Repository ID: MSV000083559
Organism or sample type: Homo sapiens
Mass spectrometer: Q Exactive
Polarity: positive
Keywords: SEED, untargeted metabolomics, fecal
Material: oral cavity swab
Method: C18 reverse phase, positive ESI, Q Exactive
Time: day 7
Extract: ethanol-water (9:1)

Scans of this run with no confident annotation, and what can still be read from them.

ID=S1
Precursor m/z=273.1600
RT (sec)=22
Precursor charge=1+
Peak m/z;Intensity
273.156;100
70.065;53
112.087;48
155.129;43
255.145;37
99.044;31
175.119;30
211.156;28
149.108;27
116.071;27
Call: Low-mass fragments fit 155.129 C7H15N4+, 149.108 C9H13N2+, 116.071 C5H10NO2+, 112.087 C5H10N3+, 99.044 C5H7O2+, 70.065 C4H8N+. Commonly read as 70.065 (proline immonium), though other structures fit.

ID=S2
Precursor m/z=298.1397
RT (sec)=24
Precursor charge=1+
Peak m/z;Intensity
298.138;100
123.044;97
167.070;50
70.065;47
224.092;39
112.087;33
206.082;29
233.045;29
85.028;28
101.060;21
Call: Tentative composition C13H20N3O5+. Confidence 0.58.
Assigned peaks: 298.138 C13H20N3O5+ precursor; 224.092 C11H14NO4+ (C2H6N2O lost); 206.082 C11H12NO3+ (C2H8N2O2 lost); 167.070 C9H11O3+ (C4H9N3O2 lost); 123.044 C7H7O2+ (C6H13N3O3 lost); 112.087 C5H10N3+ (C8H10O5 lost); 101.060 C5H9O2+ (C8H11N3O3 lost); 85.028 C4H5O2+; 70.065 C4H8N+

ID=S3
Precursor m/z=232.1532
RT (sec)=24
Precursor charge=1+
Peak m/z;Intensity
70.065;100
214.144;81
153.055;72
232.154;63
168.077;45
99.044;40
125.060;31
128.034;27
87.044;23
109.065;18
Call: The ion is C11H22NO4+. This scan alone may not settle the call. Confidence 0.92.
Assigned peaks: 232.154 C11H22NO4+ precursor; 214.144 C11H20NO3+ (H2O lost); 125.060 C7H9O2+ (C4H13NO2 lost); 109.065 C7H9O+ (C4H13NO3 lost); 99.044 C5H7O2+ (C6H15NO2 lost); 87.044 C4H7O2+ (C7H15NO2 lost); 70.065 C4H8N+ (C7H14O4 lost)

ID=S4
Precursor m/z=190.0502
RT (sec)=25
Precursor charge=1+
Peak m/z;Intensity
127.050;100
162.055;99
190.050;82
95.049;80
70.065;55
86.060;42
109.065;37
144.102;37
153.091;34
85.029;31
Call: Tentative composition C10H8NO3+.

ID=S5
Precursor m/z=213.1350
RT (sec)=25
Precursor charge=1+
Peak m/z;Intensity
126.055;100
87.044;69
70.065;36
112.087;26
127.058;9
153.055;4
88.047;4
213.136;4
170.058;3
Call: Tentative composition C9H17N4O2+. Confidence 0.84.
Assigned peaks: 213.136 C9H17N4O2+ precursor; 126.055 C6H8NO2+ (C3H9N3 lost); 112.087 C5H10N3+ (C4H7NO2 lost); 87.044 C4H7O2+ (C5H10N4 lost); 70.065 C4H8N+ (C5H9N3O2 lost)

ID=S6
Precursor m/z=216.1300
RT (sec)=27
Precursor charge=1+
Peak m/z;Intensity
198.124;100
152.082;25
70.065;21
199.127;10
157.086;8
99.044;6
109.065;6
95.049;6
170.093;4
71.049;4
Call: No confident match or formula.

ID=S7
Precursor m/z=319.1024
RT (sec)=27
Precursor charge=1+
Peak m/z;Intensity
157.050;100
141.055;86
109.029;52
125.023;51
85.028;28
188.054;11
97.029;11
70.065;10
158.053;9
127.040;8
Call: Losses from the precursor: C6H10O5 to 157.050. Low-mass fragments fit 141.055 C7H9O3+, 127.040 C6H7O3+, 125.023 C6H5O3+, 109.029 C6H5O2+, 97.029 C5H5O2+, 85.028 C4H5O2+, 70.065 C4H8N+.

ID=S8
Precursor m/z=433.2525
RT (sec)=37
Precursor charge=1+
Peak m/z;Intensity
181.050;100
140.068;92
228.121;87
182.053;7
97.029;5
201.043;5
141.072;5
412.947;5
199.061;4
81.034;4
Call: Likely Dexpanthenol, CC(C)(CO)C(O)C(=O)NCCCO (C9H19NO4, [2M+Na]+). Likely class: Fatty Acyls. Another ion of the same compound would help confirm this. Confidence 0.78.
Assigned peaks: 228.121 C9H19NNaO4+; 199.061 C9H11O5+; 181.050 C9H9O4+; 140.068 C5H11NNaO2+; 97.029 C5H5O2+
